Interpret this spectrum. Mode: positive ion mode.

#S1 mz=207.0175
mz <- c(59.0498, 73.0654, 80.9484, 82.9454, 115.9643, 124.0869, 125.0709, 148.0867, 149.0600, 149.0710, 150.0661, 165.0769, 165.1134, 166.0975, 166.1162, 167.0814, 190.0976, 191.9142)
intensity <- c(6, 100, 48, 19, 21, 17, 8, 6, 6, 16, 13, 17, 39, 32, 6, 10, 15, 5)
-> No confident match or formula. RT 7.2 min.

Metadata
Species: Homo sapiens
Acquired on: Q Exactive
Material: blood plasma
Dataset: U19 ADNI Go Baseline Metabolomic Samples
